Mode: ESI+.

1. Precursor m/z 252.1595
111.0440 3 C6H7O2+
124.0759 5 C7H10NO+
127.0390 2 C6H7O3+
136.0619 2
192.1019 2 C11H14NO2+ (C3H8O lost)
192.1383 2 C12H18NO+ (C2H4O2 lost)
193.0972 2
206.1164 3
207.1121 2
234.0773 2
234.1114 8
234.1483 3 C14H20NO2+ (H2O lost)
235.1082 2
252.1598 100 C14H22NO3+ (precursor)
-> Best ion formula, uncertain: C14H22NO3+. Confidence 0.80. It comes off at 70 s.

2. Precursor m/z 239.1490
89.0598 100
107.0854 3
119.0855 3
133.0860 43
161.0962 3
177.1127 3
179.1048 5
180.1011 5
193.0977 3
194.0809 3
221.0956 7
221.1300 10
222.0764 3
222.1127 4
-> By mass alone: 89.0598 C4H9O2+. Ranked ion formulas (unconfirmed): C10H23O6+ (score 0.80, explains 49%). Top candidate: [M+H]+ of C10H22O6. It comes off at 75 s.

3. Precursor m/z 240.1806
81.0338 6 C5H5O+
85.0286 11 C4H5O2+
87.0442 17 C4H7O2+
89.0598 54 C4H9O2+
99.0442 16 C5H7O2+
111.0443 7 C6H7O2+
133.0860 34
141.0547 7
159.0653 11
173.0814 9
180.1386 6
195.1234 100 C8H19O5+ (C2H7N lost)
222.1481 12
223.1102 9
-> C10H26NO5+; most likely C10H22O5 as [M+NH4]+. No structure assigned. Likely class: Organooxygen compounds. Confidence 0.88. It comes off at 78 s.
Candidates for C10H22O5 [M+NH4]+, with the chance of each: 3,6,9,12-Tetraoxatetradecan-1-ol, CCOCCOCCOCCOCCO, p=0.43; not listed, p=0.57

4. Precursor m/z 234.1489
83.0493 4 C5H7O+
99.0441 9 C5H7O2+
101.0598 5 C5H9O2+
110.0602 6 C6H8NO+
111.0441 6 C6H7O2+
125.0598 8 C7H9O2+
142.0865 6 C7H12NO2+ (C7H8 lost)
152.0708 4 C8H10NO2+ (C6H10 lost)
157.0864 4
173.0812 5
184.0968 4
202.1075 6
217.1079 9
234.1488 100 C14H20NO2+ (precursor)
-> Best ion formula, uncertain: C14H20NO2+. This scan alone may not settle the call. Confidence 0.80. It comes off at 85 s.

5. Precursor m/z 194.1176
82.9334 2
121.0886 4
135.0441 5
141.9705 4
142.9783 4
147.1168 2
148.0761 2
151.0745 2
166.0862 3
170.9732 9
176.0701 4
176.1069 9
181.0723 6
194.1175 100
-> The ion is C11H16NO2+. It comes off at 79 s.

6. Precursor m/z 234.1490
99.0442 10 C5H7O2+
110.0602 5 C6H8NO+
111.0441 6 C6H7O2+
124.0758 5 C7H10NO+
125.0599 7 C7H9O2+
142.0864 7 C7H12NO2+ (C7H8 lost)
152.0708 4 C8H10NO2+ (C6H10 lost)
155.0703 5
157.0860 4
173.0814 4
184.0970 5
202.1075 4
217.1080 10
234.1490 100 C14H20NO2+ (precursor)
-> Best ion formula, uncertain: C14H20NO2+. This scan alone may not settle the call. Confidence 0.80. It comes off at 78 s.

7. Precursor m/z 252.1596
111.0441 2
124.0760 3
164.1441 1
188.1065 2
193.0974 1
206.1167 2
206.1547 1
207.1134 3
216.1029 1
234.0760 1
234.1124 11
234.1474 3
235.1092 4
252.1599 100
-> The ion is C14H22NO3+. It comes off at 88 s.

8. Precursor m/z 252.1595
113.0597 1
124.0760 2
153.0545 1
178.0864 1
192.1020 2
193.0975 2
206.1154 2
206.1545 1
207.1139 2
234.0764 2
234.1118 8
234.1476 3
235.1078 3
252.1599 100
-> The ion is C14H22NO3+. This scan alone may not settle the call. It comes off at 82 s.

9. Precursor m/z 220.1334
84.0446 2 C4H6NO+
100.0758 2 C5H10NO+
110.0602 3 C6H8NO+
111.0442 5 C6H7O2+
126.0550 3 C6H8NO2+ (C7H10 lost)
128.0707 10 C6H10NO2+ (C7H8 lost)
160.1119 3 C11H14N+ (C2H4O2 lost)
170.0814 11
174.1275 2 C12H16N+ (CH2O2 lost)
178.0860 2 C10H12NO2+ (C3H6 lost)
188.0921 4
202.1225 4 C13H16NO+ (H2O lost)
205.1588 2
220.1332 100 C13H18NO2+ (precursor)
-> C13H18NO2+; most likely C13H17NO2 as [M+H]+. No structure assigned. Confidence 0.77. It comes off at 83 s.

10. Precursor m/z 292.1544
89.0598 3
100.0759 1 C5H10NO+
111.0440 1 C6H7O2+
133.0857 1
139.0759 5 C8H11O2+
195.1232 6
246.1492 2 C15H20NO2+ (CH2O2 lost)
247.0958 2 C14H15O4+ (C2H7N lost)
260.1504 4
274.1079 2
274.1479 4
275.1038 2
275.1396 2
292.1557 100 C16H22NO4+ (precursor)
-> Best ion formula, uncertain: C16H22NO4+. Confidence 0.84. It comes off at 87 s.
Candidates for C16H21NO4 [M+H]+, with the chance of each: 4-cyano-4-(3,4-dimethoxyphenyl)-5-methylhexanoic acid, COc1ccc(C(C#N)(CCC(=O)O)C(C)C)cc1OC, p=0.35; O=C1C=C2C(O)(CCCN3CCC4=CCC(O)CC423)CO1, p=0.04; COc1c(C)cnc(CC2(C(=O)O)CC3CCC2O3)c1C, p=0.03; not listed, p=0.58

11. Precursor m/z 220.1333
83.0494 4 C5H7O+
84.0446 2 C4H6NO+
88.0759 2 C4H10NO+
110.0602 4 C6H8NO+
111.0442 7 C6H7O2+
126.0551 4 C6H8NO2+ (C7H10 lost)
128.0707 15 C6H10NO2+ (C7H8 lost)
132.1019 3 C6H14NO2+ (C7H4 lost)
146.0814 3
160.1118 2 C11H14N+ (C2H4O2 lost)
170.0813 13
188.0921 7
202.1228 4 C13H16NO+ (H2O lost)
220.1331 100 C13H18NO2+ (precursor)
-> C13H18NO2+; most likely C13H17NO2 as [M+H]+. No structure assigned. Confidence 0.78. It comes off at 77 s.

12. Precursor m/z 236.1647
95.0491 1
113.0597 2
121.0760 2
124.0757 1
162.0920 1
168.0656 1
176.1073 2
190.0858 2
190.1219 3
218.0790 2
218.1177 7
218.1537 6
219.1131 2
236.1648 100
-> The ion is C14H22NO2+. It comes off at 83 s.

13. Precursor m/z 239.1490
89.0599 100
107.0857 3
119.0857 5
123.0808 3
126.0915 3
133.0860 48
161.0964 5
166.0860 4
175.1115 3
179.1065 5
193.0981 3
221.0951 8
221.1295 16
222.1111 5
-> Ranked ion formulas (unconfirmed): C10H23O6+ (score 0.60, explains 55%). Top candidate: [M+H]+ of C10H22O6. Assuming C10H23O6+: fragments: 119.0857 C9H11+, 89.0599 C4H9O2+. It comes off at 87 s.

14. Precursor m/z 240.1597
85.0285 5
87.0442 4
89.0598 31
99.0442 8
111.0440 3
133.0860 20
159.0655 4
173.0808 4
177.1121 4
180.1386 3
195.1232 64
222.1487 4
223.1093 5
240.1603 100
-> Best ion formula, uncertain: C13H22NO3+. This scan alone may not settle the call. It comes off at 90 s.

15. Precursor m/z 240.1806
85.0286 8 C4H5O2+
87.0442 7 C4H7O2+
89.0598 50 C4H9O2+
99.0442 10 C5H7O2+
127.0392 6
133.0860 32
159.0654 6
173.0811 7
177.1125 7 C8H17O4+ (C2H9NO lost)
180.1382 7
181.0972 6
195.1232 100 C8H19O5+ (C2H7N lost)
222.1483 9
223.1093 8
-> C10H26NO5+; most likely C10H22O5 as [M+NH4]+. No structure assigned. Confidence 0.89. It comes off at 84 s.
Candidates for C10H22O5 [M+NH4]+, with the chance of each: 3,6,9,12-Tetraoxatetradecan-1-ol, CCOCCOCCOCCOCCO, p=0.43; not listed, p=0.57

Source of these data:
Source given for the study: Ocean Environmental Samples
Acquired on: Q Exactive
Sample metadata: method: Q Exactive
Project: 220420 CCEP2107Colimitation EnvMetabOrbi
